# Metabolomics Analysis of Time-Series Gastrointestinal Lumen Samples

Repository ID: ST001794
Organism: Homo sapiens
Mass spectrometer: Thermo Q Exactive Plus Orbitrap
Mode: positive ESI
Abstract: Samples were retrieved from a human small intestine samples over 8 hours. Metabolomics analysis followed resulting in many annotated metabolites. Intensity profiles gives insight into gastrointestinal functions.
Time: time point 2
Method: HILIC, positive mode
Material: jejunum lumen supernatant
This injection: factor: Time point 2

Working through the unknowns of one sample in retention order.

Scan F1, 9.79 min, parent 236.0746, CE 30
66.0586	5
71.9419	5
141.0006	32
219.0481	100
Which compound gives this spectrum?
Best ion formula, uncertain: C12H14NO2S+. Confidence 0.62.
Peak assignments: 141.0006 C6H5O2S+ loss of C6H9N | 219.0481 C12H11O2S+ loss of NH3

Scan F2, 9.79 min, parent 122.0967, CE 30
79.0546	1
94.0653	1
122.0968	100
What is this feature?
C8H12N+; most likely C8H11N as [M+H]+. No structure assigned. A better scan would help confirm this. Confidence 0.72.
Peak assignments: 79.0546 C6H7+ loss of C2H5N | 94.0653 C6H8N+ loss of C2H4 | 122.0968 precursor
Structure candidates for C8H11N [M+H]+, most likely first: N-ethylaniline, CCNc1ccccc1: 0.24 | other: 0.76

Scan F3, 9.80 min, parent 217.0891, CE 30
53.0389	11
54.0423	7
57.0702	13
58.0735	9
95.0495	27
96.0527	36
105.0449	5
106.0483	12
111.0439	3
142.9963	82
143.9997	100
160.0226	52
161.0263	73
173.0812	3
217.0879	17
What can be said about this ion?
Reads as magnesium adduct ion (MgC4H16N3O4Na+). Confidence 0.55.

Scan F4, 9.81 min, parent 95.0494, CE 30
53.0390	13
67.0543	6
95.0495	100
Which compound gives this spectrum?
C6H7O+; most likely C6H6O as [M+H]+. No structure assigned. Confidence 0.86.
Peak assignments: 53.0390 C4H5+ loss of C2H2O | 67.0543 C5H7+ loss of CO | 95.0495 precursor
Structure candidates for C6H6O [M+H]+, most likely first: Phenol, Oc1ccccc1: 0.41 | bicyclo[2.2.0]hex-5-en-2-one, O=C1CC2C=CC12: 0.04 | other: 0.55

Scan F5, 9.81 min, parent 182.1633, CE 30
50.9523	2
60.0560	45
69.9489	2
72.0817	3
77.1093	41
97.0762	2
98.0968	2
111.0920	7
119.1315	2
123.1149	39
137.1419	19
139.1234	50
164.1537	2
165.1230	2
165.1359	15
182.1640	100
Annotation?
Losses from the precursor: NH3 to 165.1359, CH3NO to 137.1419.

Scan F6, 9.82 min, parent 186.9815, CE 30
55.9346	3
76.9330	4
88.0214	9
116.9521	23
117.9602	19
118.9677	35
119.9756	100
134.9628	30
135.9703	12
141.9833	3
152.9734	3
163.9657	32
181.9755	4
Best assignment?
Reads as inorganic or metal-containing ion. Confidence 0.80.

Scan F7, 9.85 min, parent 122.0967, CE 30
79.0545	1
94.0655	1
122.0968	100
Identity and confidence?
The ion is C8H12N+. A better scan would help confirm this. Confidence 0.97.
Peak assignments: 79.0545 C6H7+ loss of C2H5N | 94.0655 C6H8N+ loss of C2H4 | 122.0968 precursor

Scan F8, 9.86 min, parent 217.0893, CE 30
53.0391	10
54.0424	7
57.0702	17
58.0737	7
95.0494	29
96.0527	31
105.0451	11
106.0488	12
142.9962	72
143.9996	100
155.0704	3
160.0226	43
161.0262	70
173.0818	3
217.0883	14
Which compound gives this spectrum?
Reads as magnesium adduct ion (MgC4H16N3O4Na+). Confidence 0.55.

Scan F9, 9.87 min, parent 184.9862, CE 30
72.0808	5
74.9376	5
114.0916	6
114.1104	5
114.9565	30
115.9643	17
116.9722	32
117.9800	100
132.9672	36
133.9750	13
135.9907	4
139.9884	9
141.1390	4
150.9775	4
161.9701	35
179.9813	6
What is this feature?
Reads as inorganic or metal-containing ion. Confidence 0.80.

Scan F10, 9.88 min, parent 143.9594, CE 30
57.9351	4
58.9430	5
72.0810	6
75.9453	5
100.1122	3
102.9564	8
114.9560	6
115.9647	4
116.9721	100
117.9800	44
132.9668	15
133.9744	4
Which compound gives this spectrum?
Reads as inorganic or metal-containing ion. Confidence 0.80.

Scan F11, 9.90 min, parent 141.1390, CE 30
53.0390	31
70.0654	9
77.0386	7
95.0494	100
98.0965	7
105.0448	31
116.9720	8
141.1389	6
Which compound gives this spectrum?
C8H17N2+; most likely C8H16N2 as [M+H]+. No structure assigned. Some main peaks are unassigned, so the spectrum may be mixed. The spectrum may be mixed.

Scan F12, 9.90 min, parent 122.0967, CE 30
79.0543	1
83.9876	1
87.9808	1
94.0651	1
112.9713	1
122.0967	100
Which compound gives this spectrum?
C8H12N+; most likely C8H11N as [M+H]+. No structure assigned. Confidence 0.78.
Peak assignments: 79.0543 C6H7+ loss of C2H5N | 94.0651 C6H8N+ loss of C2H4 | 122.0967 precursor
Structure candidates for C8H11N [M+H]+, most likely first: N-ethylaniline, CCNc1ccccc1: 0.30 | 2-Ethylaniline, CCc1ccccc1N: 0.07 | other: 0.63

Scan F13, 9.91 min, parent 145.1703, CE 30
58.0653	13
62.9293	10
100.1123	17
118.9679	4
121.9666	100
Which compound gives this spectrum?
Best ion formula, uncertain: C8H21N2+. Some main peaks are unassigned, so the spectrum may be mixed. The spectrum may be mixed.

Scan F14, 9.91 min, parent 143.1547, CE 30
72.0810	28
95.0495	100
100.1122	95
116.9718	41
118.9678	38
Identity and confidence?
The ion is C8H19N2+. Some main peaks are unassigned, so the spectrum may be mixed.

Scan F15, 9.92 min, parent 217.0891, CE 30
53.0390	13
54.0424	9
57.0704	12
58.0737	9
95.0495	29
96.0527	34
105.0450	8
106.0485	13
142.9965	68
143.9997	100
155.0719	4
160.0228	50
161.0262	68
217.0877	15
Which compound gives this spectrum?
Reads as magnesium adduct ion (MgC4H16N3O4Na+). Confidence 0.55.

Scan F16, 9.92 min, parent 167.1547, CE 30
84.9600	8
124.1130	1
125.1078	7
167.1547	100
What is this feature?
Best ion formula, uncertain: C10H19N2+. Confidence 0.50.
Peak assignments: 124.1130 C8H14N+ loss of C2H5N | 125.1078 C7H13N2+ loss of C3H6 | 167.1547 precursor

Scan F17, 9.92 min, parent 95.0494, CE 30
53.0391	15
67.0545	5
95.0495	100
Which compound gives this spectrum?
C6H7O+; most likely C6H6O as [M+H]+. No structure assigned. Confidence 0.86.
Peak assignments: 53.0391 C4H5+ loss of C2H2O | 67.0545 C5H7+ loss of CO | 95.0495 precursor
Structure candidates for C6H6O [M+H]+, most likely first: Phenol, Oc1ccccc1: 0.41 | bicyclo[2.2.0]hex-5-en-2-one, O=C1CC2C=CC12: 0.04 | other: 0.55

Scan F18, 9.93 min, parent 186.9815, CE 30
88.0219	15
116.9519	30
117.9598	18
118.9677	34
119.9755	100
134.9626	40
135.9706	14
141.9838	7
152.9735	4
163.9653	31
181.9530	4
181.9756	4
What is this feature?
Reads as inorganic or metal-containing ion. Confidence 0.80.

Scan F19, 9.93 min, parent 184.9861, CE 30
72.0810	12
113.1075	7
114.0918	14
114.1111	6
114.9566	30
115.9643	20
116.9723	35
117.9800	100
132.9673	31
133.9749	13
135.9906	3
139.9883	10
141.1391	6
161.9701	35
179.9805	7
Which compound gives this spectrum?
Reads as inorganic or metal-containing ion. Confidence 0.80.

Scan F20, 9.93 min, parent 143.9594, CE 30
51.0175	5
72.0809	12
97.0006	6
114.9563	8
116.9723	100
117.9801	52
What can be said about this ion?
Reads as inorganic or metal-containing ion. Confidence 0.80.

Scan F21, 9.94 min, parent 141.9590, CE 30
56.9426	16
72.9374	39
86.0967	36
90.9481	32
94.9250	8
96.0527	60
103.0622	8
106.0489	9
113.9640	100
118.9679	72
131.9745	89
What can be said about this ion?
Reads as inorganic or metal-containing ion. Confidence 0.80. The spectrum may be mixed.

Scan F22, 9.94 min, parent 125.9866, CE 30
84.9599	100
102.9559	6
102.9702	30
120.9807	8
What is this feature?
Reads as calcium adduct ion (CaC3H4NO2+). Confidence 0.65.

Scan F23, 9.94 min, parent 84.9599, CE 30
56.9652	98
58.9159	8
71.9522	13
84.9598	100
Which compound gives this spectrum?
Reads as inorganic or metal-containing ion. A better scan would help confirm this. Confidence 0.78.

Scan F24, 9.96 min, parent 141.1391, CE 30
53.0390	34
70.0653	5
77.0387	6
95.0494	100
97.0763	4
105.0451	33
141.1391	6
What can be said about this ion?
C8H17N2+; most likely C8H16N2 as [M+H]+. No structure assigned. Some main peaks are unassigned, so the spectrum may be mixed. The spectrum may be mixed.

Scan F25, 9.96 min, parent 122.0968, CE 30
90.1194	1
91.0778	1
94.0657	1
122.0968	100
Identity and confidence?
C8H12N+; most likely C8H11N as [M+H]+. No structure assigned.
